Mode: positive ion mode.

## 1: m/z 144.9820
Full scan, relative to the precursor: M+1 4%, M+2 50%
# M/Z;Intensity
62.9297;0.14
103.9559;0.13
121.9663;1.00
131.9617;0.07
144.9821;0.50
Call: Likely inorganic or metal-containing ion. tR 75 s. Energy setting: 30.

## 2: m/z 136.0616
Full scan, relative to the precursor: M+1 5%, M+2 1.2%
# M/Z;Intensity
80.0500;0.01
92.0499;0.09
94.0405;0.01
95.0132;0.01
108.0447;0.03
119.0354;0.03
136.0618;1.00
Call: Ion formula C5H6N5+; adduct and structure open. tR 65 s. Energy setting: 30.

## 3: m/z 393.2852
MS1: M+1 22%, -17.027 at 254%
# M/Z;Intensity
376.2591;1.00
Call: Tentative composition C21H37N4O3+. This scan alone may not settle the call. tR 95 s. Energy setting: 30.
Candidates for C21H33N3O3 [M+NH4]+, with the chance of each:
- CC(C)(C)C(=O)Nc1cc(NC(=O)C(C)(C)C)cc(NC(=O)C(C)(C)C)c1 0.28
- CC(C)(C)C(=O)Nc1ccc(NC(=O)C(C)(C)C)c(NC(=O)C(C)(C)C)c1 0.04
- CC(C)CC(=O)Nc1cc(NC(=O)C(C)(C)C)cc(NC(=O)C(C)(C)C)c1 0.03
- something else 0.65
Fragment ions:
- 376.2591 C21H34N3O3+ (NH3 lost)

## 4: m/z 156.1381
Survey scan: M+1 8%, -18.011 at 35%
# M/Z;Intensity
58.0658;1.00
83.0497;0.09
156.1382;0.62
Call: [M+H]+ of C9H17NO, probably Triacetonamine, CC1(C)CC(=O)CC(C)(C)N1. Likely class: Piperidines. tR 65 s. Energy setting: 30.
Candidates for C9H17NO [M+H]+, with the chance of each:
- Triacetonamine, CC1(C)CC(=O)CC(C)(C)N1 0.86
- something else 0.14
Fragment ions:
- 58.0658 C3H8N+ (C6H10O lost)
- 83.0497 C5H7O+ (C4H11N lost)
- 156.1382 C9H18NO+ (precursor)

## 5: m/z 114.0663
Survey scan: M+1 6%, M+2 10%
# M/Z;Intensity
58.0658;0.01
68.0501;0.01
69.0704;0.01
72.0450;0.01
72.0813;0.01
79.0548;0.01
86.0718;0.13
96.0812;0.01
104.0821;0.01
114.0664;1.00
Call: [M+H]+ of C4H7N3O; a weak lead is Creatinine, CN1CC(=O)NC1=N or something close to it. Likely class: Carboxylic acids and derivatives. tR 86 s. Energy setting: 30.
Candidates, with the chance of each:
- Creatinine, CN1CC(=O)NC1=N as [M+H]+ 0.27
- Creatine, CN(CC(=O)O)C(=N)N as [M+H-H2O]+ 0.07
- something else 0.66
Fragment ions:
- 58.0658 C3H8N+ (CN2O lost)
- 72.0450 C3H6NO+ (CH2N2 lost)
- 86.0718 C3H8N3+ (CO lost)
- 114.0664 C4H8N3O+ (precursor)

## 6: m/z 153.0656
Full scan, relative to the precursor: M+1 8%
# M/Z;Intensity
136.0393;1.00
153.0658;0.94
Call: C7H9N2O2+; most likely C7H8N2O2 as [M+H]+. No structure assigned. tR 64 s. Energy setting: 30.
Candidates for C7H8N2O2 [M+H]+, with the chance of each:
- N1-Methyl-4-pyridone-3-carboxamide, Cn1ccc(=O)c(C(N)=O)c1 0.38
- 2,5-dihydroxybenzenecarboximidamide, N=C(N)c1cc(O)ccc1O 0.03
- something else 0.59
Fragment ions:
- 136.0393 C7H6NO2+ (NH3 lost)
- 153.0658 C7H9N2O2+ (precursor)

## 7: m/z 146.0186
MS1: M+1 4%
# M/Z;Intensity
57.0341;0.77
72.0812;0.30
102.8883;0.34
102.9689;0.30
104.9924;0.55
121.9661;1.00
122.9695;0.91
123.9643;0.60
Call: Likely inorganic or metal-containing ion. tR 72 s. Energy setting: 30.

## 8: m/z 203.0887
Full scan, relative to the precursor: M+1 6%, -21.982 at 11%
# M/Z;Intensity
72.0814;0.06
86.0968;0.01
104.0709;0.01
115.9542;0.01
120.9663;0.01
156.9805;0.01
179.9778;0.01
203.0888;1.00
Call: Ion formula C7H16NaO5+; adduct and structure open. Another ion of the same compound would help confirm this. tR 79 s. Energy setting: 30.

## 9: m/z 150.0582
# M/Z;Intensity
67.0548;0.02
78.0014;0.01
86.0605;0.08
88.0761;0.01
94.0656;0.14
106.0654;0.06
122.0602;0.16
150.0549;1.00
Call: Low-mass fragments fit 88.0761 C4H10NO+, 86.0605 C4H8NO+. The spectrum may be mixed. tR 69 s. Energy setting: 30.

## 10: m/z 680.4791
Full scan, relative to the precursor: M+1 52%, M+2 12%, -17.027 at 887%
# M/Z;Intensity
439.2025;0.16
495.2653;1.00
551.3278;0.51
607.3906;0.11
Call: [M+NH4]+ of C42H63O4P; a weak lead is Tris(2,4-di-tert-butylphenyl)phosphate, CC(C)(C)c1ccc(OP(=O)(Oc2ccc(C(C)(C)C)cc2C(C)(C)C)Oc2ccc(C(C)(C)C)cc2C(C)(C)C)c(C(C)(C)C)c1 or something close to it. Likely class: Organic phosphoric acids and derivatives. tR 94 s. Energy setting: 30.
Candidates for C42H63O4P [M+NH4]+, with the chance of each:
- Tris(2,4-di-tert-butylphenyl)phosphate, CC(C)(C)c1ccc(OP(=O)(Oc2ccc(C(C)(C)C)cc2C(C)(C)C)Oc2ccc(C(C)(C)C)cc2C(C)(C)C)c(C(C)(C)C)c1 0.32
- something else 0.68
Fragment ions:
- 439.2025 C26H32O4P+
- 495.2653 C30H40O4P+ (C12H27N lost)
- 551.3278 C34H48O4P+ (C8H19N lost)
- 607.3906 C38H56O4P+ (C4H11N lost)

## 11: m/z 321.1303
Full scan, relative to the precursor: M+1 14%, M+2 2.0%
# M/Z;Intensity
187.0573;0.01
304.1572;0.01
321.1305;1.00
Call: C15H22NaO6+; most likely C15H22O6 as [M+Na]+. No structure assigned. Another ion of the same compound would help confirm this. tR 62 s. Energy setting: 30.
Fragment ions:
- 187.0573 C6H12NaO5+ (C9H10O lost)
- 321.1305 C15H22NaO6+ (precursor)

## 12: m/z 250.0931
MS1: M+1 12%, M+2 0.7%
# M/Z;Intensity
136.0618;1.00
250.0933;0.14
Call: Ion formula C10H12N5O3+; adduct and structure open. This scan alone may not settle the call. tR 68 s. Energy setting: 30.
Candidates, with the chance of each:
- Adenosine, Nc1ncnc2c1ncn2C1OC(CO)C(O)C1O as [M+H-H2O]+ 0.30
- Nc1ncnc2c1ncn2C1OC(CO)C=C1O as [M+H]+ 0.05
- Nc1ncnc2c1ncn2C1C=C(O)C(CO)O1 as [M+H]+ (in silico) 0.03
- something else 0.62
Fragment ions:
- 136.0618 C5H6N5+ (C5H6O3 lost)
- 250.0933 C10H12N5O3+ (precursor)

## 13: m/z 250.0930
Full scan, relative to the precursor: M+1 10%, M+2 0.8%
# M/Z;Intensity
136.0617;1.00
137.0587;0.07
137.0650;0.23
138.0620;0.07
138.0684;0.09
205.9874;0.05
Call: Ion formula C10H12N5O3+; adduct and structure open. tR 73 s. Energy setting: 30.
Candidates, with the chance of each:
- Adenosine, Nc1ncnc2c1ncn2C1OC(CO)C(O)C1O as [M+H-H2O]+ 0.30
- Nc1ncnc2c1ncn2C1OC(CO)C=C1O as [M+H]+ 0.06
- Nc1ncnc2c1ncn2C1C=C(O)C(CO)O1 as [M+H]+ (in silico) 0.04
- something else 0.60
Fragment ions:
- 136.0617 C5H6N5+ (C5H6O3 lost)

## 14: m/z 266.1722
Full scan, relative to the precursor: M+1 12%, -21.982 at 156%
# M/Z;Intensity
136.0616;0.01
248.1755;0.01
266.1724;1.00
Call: Ion formula C13H25NNaO3+; adduct and structure open. Another ion of the same compound would help confirm this. tR 62 s. Energy setting: 30.

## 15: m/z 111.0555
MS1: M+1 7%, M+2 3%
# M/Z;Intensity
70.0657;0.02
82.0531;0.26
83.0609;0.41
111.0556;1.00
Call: Tentatively Imidazole-4-acetaldehyde, O=CCc1c[nH]cn1 (C5H6N2O, [M+H]+). Likely class: Azoles. tR 84 s. Energy setting: 30.
Candidates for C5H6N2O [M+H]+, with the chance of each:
- Imidazole-4-acetaldehyde, O=CCc1c[nH]cn1 0.59
- something else 0.41
Fragment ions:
- 83.0609 C4H7N2+ (CO lost)
- 111.0556 C5H7N2O+ (precursor)

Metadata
Sample origin: Mus musculus
MS platform: Thermo Q Exactive HF-X Orbitrap
Study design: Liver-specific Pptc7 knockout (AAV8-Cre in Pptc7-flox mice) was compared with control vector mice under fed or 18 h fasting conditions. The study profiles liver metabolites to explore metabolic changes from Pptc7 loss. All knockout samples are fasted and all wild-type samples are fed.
Method: HILIC positive mode
Treatment: fasting 18 h
Genotype: hepatic Pptc7 knockout
Material: Liver
Extract: acetonitrile/methanol/water 4/4/2
Data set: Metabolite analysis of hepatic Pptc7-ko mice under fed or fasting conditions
